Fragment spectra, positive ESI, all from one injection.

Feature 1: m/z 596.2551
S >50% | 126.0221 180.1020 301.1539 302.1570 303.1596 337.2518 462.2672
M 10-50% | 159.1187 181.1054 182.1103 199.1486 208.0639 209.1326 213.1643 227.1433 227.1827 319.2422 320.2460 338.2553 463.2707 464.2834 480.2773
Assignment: Main product ions: 462.2672 C22H40NO9+, 302.1570 C18H24NOS+, 126.0221 C2H8NO3S+. [M+H]+ of C26H45NO10S2; a weak lead is 3-Sulfocholyltaurine, CC(CCC(=O)NCCS(=O)(=O)O)C1CCC2C3C(O)CC4CC(OS(=O)(=O)O)CCC4(C)C3CC(O)C12C or something close to it. Likely class: Steroids and steroid derivatives. Confidence 0.51. Retention time: 5.4 min.
Ranked candidates for C26H45NO10S2 [M+H]+: 3-Sulfocholyltaurine, CC(CCC(=O)NCCS(=O)(=O)O)C1CCC2C3C(O)CC4CC(OS(=O)(=O)O)CCC4(C)C3CC(O)C12C: 0.21; CC(CCC(=O)NCCS(=O)(=O)O)C1CCC2C3C(OS(=O)(=O)O)CC4CC(O)CCC4(C)C3CC(O)C12C: 0.08; something else: 0.71

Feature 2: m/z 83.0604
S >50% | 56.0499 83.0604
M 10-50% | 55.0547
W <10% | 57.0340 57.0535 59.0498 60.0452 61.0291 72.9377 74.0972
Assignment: Precursor loses HCN to 56.0499. C4H7N2+; most likely C4H6N2 as [M+H]+. No structure assigned. Confidence 0.82. Retention time: 5.4 min.
Ranked candidates for C4H6N2 [M+H]+: Fomepizole, Cc1cn[nH]c1: 0.29; 4-methylimidazole, Cc1cnc[nH]1: 0.08; 1-Methylimidazole, Cn1ccnc1: 0.08; 2-Methylimidazole, Cc1ncc[nH]1: 0.04; something else: 0.51

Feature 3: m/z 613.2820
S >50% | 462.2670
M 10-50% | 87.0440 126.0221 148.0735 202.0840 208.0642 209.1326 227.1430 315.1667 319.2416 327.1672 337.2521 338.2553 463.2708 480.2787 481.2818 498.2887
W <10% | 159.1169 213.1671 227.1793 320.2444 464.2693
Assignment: Fragments: 462.2670 C22H40NO9+, 315.1667 C12H27O9+, 126.0221 C2H8NO3S+, 87.0440 C4H7O2+. [M+NH4]+ of C26H45NO10S2; a weak lead is 3-Sulfocholyltaurine, CC(CCC(=O)NCCS(=O)(=O)O)C1CCC2C3C(O)CC4CC(OS(=O)(=O)O)CCC4(C)C3CC(O)C12C or something close to it. Likely class: Steroids and steroid derivatives. Confidence 0.51. Retention time: 5.4 min.
Ranked candidates for C26H45NO10S2 [M+NH4]+: 3-Sulfocholyltaurine, CC(CCC(=O)NCCS(=O)(=O)O)C1CCC2C3C(O)CC4CC(OS(=O)(=O)O)CCC4(C)C3CC(O)C12C: 0.15; CC(CCC(=O)NCCS(=O)(=O)O)C1CCC2C3C(OS(=O)(=O)O)CC4CC(O)CCC4(C)C3CC(O)C12C: 0.04; something else: 0.81

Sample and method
Sample origin: Mus musculus
Mass spectrometer: Q-Exactive
Preparation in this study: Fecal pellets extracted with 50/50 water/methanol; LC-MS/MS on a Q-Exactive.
Time: collection 5
Latitude and longitude as deposited: 32.84 N, 117.26 W
Material: feces
Cage: 3
Treatment: room air control
Setting: On counter
Genotype: LDLR knockout
Medium: high-fat diet
Dose: 8 weeks
Extract: 50/50 water/methanol
Dataset: Mouse Fecal Metabolites
